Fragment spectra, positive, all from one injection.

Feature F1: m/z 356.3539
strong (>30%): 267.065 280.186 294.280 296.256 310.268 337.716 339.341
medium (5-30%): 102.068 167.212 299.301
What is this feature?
Best ion formula, uncertain: C22H46NO2+. Some main peaks are unassigned, so the spectrum may be mixed. Retention time: 1391 s.

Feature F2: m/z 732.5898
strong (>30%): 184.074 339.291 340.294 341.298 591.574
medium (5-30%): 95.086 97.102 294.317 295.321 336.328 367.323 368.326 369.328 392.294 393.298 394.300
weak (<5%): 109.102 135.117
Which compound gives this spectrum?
Best ion formula, uncertain: C41H83NO7P+. Estimated probability 0.81. Retention time: 1395 s.
Peaks: 95.086: C7H11+; 97.102: C7H13+; 109.102: C8H13+; 135.117: C10H15+; 184.074: C5H15NO4P+; 294.317: C20H40N+; 336.328: C22H42NO+; 339.291: C21H39O3+; 367.323: C23H43O3+; 392.294: C20H43NO4P+; 591.574: C39H75O3+ (loss of C2H8NO4P)

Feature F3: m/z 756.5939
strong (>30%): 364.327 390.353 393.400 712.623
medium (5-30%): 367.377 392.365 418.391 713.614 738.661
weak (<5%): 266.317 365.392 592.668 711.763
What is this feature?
Best ion formula, uncertain: C43H83NO7P+. This scan alone may not settle the call. Retention time: 1397 s.

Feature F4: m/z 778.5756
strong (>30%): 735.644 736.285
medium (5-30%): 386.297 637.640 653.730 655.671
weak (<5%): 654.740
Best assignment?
Best ion formula, uncertain: C43H82NNaO7P+. This scan alone may not settle the call. Some main peaks are unassigned, so the spectrum may be mixed. Retention time: 1400 s.

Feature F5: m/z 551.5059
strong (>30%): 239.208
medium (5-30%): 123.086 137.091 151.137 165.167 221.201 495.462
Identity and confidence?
Composition C35H67O4+; not identified further. This scan alone may not settle the call. Some main peaks are unassigned, so the spectrum may be mixed. Retention time: 1401 s.

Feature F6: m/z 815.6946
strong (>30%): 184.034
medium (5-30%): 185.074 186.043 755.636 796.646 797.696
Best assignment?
Best ion formula, uncertain: C47H94N2O6P+. What was isolated is the M+2 isotope of that ion. Retention time: 1402 s.

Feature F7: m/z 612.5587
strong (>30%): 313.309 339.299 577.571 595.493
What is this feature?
Composition C37H74NO5+; not identified further. This scan alone may not settle the call. Retention time: 1405 s.

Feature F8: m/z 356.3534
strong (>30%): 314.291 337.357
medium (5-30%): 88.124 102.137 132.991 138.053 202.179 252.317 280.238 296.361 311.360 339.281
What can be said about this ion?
Composition C22H46NO2+; not identified further. This scan alone may not settle the call. Some main peaks are unassigned, so the spectrum may be mixed. Retention time: 1409 s.

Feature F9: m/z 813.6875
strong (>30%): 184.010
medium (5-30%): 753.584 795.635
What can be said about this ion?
Best ion formula, uncertain: C47H94N2O6P+. This scan alone may not settle the call. Retention time: 1410 s.

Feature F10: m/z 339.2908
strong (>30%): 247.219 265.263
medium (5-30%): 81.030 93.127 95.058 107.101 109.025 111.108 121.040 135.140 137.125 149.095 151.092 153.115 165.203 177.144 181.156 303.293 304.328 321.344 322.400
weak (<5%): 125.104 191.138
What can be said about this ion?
Composition C21H39O3+; not identified further. This scan alone may not settle the call. Some main peaks are unassigned, so the spectrum may be mixed. Retention time: 1413 s.

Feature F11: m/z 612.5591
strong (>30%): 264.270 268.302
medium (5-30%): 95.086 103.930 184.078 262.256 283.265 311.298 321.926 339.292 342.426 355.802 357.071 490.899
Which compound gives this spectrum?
Best ion formula, uncertain: C37H74NO5+. Estimated probability 0.81. Retention time: 1414 s.
Peaks: 95.086: C7H11+; 264.270: C18H34N+; 268.302: C18H38N+; 283.265: C18H35O2+

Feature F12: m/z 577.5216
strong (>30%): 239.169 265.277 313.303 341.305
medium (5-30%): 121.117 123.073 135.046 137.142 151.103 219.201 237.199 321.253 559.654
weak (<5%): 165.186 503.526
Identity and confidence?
Composition C37H69O4+; not identified further. This scan alone may not settle the call. Some main peaks are unassigned, so the spectrum may be mixed. Retention time: 1415 s.

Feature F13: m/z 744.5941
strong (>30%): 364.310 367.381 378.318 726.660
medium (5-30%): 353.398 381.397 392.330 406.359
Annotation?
Best ion formula, uncertain: C42H83NO7P+. This scan alone may not settle the call. Retention time: 1416 s.

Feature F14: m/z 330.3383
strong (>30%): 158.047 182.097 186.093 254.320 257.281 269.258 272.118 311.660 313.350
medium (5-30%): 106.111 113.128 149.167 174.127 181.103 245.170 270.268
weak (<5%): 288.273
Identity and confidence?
Best ion formula, uncertain: C20H44NO2+. This scan alone may not settle the call. Some main peaks are unassigned, so the spectrum may be mixed. Retention time: 1417 s.

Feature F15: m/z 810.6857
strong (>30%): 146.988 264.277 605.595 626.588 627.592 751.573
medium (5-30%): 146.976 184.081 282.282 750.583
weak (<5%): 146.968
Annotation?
Best ion formula, uncertain: C48H92NO8+. Some main peaks are unassigned, so the spectrum may be mixed. Retention time: 1417 s.

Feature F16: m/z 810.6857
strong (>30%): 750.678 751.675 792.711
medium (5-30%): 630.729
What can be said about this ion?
Best ion formula, uncertain: C48H92NO8+. This scan alone may not settle the call. Retention time: 1418 s.

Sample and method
Organism or sample type: Homo sapiens
MS platform: LTQ Orbitrap Velos
Preparation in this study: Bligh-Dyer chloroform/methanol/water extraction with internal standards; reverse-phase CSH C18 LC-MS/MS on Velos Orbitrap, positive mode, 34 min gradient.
Sample: treatment: viral protein NSP6 plasmid; strain: HEK293T; material: cells; time: 48 h
Study: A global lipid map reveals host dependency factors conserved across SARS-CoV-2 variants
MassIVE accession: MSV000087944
